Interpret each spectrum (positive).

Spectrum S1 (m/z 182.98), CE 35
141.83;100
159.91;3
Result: Likely inorganic or metal-containing ion. Retention 5.5 min.

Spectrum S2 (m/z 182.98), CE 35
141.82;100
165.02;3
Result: Likely inorganic or metal-containing ion. Retention 5.9 min.

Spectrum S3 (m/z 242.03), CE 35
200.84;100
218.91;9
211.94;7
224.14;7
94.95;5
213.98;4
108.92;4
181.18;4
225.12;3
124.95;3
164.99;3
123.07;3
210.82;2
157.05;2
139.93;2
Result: Likely inorganic or metal-containing ion. Retention 6.0 min.

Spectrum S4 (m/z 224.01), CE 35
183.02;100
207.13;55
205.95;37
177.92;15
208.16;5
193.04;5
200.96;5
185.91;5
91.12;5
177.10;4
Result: Likely inorganic or metal-containing ion. A better scan would help confirm this. Retention 6.1 min.

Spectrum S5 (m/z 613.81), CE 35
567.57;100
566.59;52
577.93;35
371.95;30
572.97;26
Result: Likely inorganic or metal-containing ion. Retention 6.3 min.

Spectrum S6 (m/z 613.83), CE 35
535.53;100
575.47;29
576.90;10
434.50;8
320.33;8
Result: Likely inorganic or metal-containing ion. Retention 6.3 min.

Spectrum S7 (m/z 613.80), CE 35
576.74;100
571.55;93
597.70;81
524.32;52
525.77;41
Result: Likely inorganic or metal-containing ion. Retention 6.7 min.

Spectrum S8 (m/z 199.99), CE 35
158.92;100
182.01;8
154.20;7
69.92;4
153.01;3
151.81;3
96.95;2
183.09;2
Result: Likely inorganic or metal-containing ion. Retention 6.8 min.

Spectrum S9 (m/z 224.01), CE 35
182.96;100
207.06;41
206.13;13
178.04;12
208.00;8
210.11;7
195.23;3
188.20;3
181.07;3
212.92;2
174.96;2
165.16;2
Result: Likely inorganic or metal-containing ion. A better scan would help confirm this. Retention 6.9 min.

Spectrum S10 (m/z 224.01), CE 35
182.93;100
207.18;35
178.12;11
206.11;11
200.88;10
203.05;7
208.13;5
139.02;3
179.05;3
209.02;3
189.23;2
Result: Likely inorganic or metal-containing ion. A better scan would help confirm this. Retention 7.3 min.

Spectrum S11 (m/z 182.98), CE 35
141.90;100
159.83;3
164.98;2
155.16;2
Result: Likely inorganic or metal-containing ion. Retention 7.3 min.

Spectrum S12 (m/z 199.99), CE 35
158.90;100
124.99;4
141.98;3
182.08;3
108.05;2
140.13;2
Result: Likely inorganic or metal-containing ion. Retention 7.6 min.

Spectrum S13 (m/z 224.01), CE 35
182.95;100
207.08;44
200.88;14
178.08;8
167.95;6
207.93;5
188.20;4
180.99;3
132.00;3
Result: Likely inorganic or metal-containing ion. A better scan would help confirm this. Retention 7.7 min.

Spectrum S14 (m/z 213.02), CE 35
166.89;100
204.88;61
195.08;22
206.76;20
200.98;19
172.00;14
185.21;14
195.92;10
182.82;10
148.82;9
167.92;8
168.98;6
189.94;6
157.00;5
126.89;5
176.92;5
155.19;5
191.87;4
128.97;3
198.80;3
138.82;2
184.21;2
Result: Likely inorganic or metal-containing ion. Retention 9.4 min.

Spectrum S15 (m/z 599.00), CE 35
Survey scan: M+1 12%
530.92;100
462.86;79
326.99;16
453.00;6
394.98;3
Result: Likely inorganic or metal-containing ion. Retention 10.5 min.

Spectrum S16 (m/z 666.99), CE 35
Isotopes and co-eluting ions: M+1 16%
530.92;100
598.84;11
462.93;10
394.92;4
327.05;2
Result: Likely inorganic or metal-containing ion. Retention 10.6 min.

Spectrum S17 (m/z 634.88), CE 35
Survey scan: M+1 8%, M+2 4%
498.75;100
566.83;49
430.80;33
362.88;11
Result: Likely inorganic or metal-containing ion. Retention 10.7 min.

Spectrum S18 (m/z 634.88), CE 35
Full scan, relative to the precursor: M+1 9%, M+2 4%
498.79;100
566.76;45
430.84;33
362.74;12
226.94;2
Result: Likely inorganic or metal-containing ion. Retention 10.8 min.

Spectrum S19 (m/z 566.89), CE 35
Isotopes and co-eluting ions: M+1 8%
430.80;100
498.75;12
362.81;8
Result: Likely inorganic or metal-containing ion. Retention 10.8 min.

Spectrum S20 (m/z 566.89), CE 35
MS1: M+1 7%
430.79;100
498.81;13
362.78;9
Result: Likely inorganic or metal-containing ion. Retention 10.9 min.

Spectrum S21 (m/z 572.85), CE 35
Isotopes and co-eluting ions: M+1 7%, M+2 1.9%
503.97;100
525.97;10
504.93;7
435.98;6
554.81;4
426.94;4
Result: Likely inorganic or metal-containing ion. Retention 11.1 min.

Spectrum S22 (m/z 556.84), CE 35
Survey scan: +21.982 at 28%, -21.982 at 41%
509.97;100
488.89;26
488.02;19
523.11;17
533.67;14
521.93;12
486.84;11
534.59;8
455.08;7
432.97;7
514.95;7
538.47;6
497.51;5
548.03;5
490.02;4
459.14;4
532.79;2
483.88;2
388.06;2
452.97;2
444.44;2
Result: Likely inorganic or metal-containing ion. Retention 11.1 min.

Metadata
Listed for the study as a whole: food metagenome, blank sample
Instrument: LTQ-FT (Thermo Fisher Scientific)
Sample metadata: food: Cheeses (processed); organism: food metagenome
Data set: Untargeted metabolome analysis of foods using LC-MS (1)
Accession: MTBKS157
